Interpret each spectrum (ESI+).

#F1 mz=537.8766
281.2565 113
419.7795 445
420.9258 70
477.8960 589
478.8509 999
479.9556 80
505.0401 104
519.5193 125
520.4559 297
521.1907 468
Likely inorganic or metal-containing ion. A better scan would help confirm this. Retention 82.3 min.

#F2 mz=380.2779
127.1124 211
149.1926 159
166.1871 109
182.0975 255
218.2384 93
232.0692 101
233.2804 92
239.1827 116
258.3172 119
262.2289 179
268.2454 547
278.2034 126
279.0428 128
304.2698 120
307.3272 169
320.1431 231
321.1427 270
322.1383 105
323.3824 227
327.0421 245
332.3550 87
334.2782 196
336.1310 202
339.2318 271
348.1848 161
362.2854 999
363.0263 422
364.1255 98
Tentative composition C22H38NO4+. Retention 82.5 min.

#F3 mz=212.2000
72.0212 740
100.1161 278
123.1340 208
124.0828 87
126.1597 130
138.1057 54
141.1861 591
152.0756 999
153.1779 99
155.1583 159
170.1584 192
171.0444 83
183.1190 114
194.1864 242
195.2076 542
Tentative composition C13H26NO+. Much of the strong signal is not assigned to this ion. Retention 82.7 min.

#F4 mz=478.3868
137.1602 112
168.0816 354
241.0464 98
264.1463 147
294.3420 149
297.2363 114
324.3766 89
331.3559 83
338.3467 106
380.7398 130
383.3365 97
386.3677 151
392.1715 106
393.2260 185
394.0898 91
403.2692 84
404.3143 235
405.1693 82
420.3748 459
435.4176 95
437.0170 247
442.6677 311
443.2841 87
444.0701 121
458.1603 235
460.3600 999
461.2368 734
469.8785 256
Tentative composition C29H52NO4+. A better scan would help confirm this. Retention 82.8 min.

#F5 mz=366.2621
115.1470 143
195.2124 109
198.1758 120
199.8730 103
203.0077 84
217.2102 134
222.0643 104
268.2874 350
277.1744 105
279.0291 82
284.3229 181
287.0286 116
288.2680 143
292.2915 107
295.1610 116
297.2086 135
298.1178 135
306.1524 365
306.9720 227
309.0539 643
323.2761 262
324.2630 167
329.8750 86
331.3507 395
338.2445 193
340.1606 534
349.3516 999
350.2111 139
Tentative composition C21H36NO4+. Much of the strong signal is not assigned to this ion. Retention 83.0 min.

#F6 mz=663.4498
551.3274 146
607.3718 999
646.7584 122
The ion is C42H64O4P+. A better scan would help confirm this. Much of the strong signal is not assigned to this ion. Retention 83.1 min.

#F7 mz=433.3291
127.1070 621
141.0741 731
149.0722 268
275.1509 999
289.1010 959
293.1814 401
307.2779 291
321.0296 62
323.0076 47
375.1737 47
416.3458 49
Tentative composition C27H45O4+. A better scan would help confirm this. Much of the strong signal is not assigned to this ion. Retention 83.1 min.

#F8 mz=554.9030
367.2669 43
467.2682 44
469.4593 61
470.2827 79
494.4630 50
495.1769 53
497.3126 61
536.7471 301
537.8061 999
Likely inorganic or metal-containing ion. A better scan would help confirm this. Retention 83.2 min.

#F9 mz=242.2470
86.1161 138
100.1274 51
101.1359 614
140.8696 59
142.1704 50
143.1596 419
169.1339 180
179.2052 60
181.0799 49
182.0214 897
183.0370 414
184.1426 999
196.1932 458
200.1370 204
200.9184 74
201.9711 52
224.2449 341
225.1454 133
Tentative composition C15H32NO+. A better scan would help confirm this. Much of the strong signal is not assigned to this ion. Retention 83.2 min.

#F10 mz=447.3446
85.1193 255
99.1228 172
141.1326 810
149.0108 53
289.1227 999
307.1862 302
Tentative composition C28H47O4+. Much of the strong signal is not assigned to this ion. Retention 83.3 min.

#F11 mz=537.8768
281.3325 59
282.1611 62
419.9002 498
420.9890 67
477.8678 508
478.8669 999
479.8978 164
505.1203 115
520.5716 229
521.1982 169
Likely inorganic or metal-containing ion. A better scan would help confirm this. Retention 83.4 min.

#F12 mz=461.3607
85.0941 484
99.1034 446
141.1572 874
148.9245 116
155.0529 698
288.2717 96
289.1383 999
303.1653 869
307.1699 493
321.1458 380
Tentative composition C29H49O4+. A better scan would help confirm this. Much of the strong signal is not assigned to this ion. Retention 83.5 min.

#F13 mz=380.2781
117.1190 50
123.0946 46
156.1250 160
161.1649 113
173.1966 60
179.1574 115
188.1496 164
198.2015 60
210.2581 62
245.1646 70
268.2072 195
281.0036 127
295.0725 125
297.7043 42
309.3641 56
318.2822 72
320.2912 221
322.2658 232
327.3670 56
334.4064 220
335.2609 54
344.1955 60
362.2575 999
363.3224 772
Tentative composition C22H38NO4+. A better scan would help confirm this. Retention 83.5 min.

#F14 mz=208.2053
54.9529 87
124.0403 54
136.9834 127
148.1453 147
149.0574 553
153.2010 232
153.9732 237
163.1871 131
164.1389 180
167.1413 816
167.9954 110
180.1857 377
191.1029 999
Tentative composition C14H26N+. Much of the strong signal is not assigned to this ion. Retention 83.5 min.

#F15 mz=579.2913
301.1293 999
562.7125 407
Tentative composition C32H44NaO8+. A better scan would help confirm this. Retention 83.6 min.

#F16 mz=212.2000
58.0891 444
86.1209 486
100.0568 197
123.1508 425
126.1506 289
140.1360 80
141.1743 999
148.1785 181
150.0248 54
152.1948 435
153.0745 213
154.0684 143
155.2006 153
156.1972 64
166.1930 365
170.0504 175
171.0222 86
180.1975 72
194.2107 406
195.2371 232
Tentative composition C13H26NO+. Much of the strong signal is not assigned to this ion. Retention 83.8 min.

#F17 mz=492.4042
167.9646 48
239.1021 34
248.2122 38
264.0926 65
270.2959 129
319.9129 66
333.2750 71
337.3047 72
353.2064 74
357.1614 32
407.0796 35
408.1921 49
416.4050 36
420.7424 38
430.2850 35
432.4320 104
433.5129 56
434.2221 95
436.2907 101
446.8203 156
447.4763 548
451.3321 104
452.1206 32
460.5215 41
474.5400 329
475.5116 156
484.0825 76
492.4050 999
Tentative composition C30H54NO4+. A better scan would help confirm this. Much of the strong signal is not assigned to this ion. Retention 83.9 min.

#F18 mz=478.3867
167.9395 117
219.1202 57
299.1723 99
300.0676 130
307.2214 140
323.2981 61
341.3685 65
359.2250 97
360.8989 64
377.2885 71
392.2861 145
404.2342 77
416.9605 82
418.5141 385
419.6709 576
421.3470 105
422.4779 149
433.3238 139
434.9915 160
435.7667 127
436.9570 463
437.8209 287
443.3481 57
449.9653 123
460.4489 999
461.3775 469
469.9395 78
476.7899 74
Tentative composition C29H52NO4+. Retention 83.9 min.

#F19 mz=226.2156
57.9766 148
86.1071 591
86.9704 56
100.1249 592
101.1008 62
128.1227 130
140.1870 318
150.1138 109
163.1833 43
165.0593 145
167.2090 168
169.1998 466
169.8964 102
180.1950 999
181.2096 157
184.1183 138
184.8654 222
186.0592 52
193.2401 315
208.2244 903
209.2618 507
Tentative composition C14H28NO+. This ion alone may not settle the call. Much of the strong signal is not assigned to this ion. Retention 84.0 min.

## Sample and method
Sample origin: Homo sapiens
Instrument: LTQ Orbitrap Velos
Sample: time: 24 h; material: primary human microvascular endothelial cells; treatment: icMERS-CoV infection; method: lipidomics, positive mode, HSS T3 column, LTQ Orbitrap Velos; extract: MPLEx chloroform phase (lipids)
Dataset: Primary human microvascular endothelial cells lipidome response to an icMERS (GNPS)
Keywords: omics, lipidomics, MERS-CoV
